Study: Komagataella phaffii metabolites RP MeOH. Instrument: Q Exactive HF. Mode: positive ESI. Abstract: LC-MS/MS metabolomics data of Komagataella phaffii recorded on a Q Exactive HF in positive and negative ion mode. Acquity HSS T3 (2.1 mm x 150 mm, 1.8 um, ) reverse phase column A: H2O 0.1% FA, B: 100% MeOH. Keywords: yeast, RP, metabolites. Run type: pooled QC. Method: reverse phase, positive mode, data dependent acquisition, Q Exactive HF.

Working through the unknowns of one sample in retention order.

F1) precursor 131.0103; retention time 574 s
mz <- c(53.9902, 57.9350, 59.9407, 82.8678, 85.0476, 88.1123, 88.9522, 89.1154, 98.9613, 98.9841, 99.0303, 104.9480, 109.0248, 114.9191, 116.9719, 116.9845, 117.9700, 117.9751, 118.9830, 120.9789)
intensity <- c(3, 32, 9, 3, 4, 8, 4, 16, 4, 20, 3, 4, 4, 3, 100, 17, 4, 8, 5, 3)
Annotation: Reads as inorganic or metal-containing ion.

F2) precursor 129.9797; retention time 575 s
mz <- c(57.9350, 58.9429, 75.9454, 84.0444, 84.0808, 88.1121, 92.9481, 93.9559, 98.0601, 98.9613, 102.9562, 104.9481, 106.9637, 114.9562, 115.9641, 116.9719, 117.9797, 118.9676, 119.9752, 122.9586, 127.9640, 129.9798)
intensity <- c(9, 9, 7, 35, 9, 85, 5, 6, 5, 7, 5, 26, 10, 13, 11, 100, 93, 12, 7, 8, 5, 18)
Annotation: Reads as inorganic or metal-containing ion.

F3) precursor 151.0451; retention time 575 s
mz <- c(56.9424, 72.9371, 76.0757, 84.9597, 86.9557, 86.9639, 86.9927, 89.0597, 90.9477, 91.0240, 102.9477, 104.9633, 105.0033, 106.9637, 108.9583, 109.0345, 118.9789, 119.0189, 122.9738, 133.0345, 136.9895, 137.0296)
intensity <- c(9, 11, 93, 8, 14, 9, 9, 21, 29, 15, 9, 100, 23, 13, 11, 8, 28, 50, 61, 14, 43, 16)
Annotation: Precursor loses H2O to 133.0345, CH4O to 119.0189, C2H6O to 105.0033, C2H4O2 to 91.0240. Formula: undetermined. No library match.

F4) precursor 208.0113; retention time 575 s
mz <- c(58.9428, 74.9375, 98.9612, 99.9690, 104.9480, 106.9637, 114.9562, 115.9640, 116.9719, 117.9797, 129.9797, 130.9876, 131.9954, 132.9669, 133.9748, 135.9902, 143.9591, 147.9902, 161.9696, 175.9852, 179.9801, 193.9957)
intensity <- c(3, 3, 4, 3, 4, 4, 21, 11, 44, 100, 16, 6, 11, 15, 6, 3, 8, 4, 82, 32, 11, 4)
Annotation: Reads as inorganic or metal-containing ion.

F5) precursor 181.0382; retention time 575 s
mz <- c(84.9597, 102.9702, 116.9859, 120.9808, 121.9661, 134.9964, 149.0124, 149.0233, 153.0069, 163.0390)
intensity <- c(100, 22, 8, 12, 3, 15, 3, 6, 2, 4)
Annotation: Reads as inorganic or metal-containing ion.

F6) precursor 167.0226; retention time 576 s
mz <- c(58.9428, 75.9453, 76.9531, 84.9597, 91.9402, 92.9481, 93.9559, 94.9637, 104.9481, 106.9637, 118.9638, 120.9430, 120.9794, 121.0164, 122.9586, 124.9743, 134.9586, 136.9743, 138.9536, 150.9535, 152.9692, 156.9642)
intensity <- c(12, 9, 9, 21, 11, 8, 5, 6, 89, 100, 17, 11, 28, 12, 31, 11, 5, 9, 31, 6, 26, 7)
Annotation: Reads as inorganic or metal-containing ion.

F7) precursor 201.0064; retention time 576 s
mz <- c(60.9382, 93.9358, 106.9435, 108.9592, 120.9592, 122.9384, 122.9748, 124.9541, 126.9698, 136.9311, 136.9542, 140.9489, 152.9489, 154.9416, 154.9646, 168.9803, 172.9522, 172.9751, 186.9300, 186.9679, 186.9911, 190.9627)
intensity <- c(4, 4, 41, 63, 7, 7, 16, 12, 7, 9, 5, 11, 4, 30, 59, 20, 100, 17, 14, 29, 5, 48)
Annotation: Reads as inorganic or metal-containing ion.

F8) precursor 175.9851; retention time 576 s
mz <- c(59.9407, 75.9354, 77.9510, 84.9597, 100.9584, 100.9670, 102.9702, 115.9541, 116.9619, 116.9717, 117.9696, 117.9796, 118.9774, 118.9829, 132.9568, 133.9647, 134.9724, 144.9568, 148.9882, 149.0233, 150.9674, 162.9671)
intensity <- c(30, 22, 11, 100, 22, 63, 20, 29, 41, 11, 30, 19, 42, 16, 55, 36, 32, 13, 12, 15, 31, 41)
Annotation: Reads as inorganic or metal-containing ion.
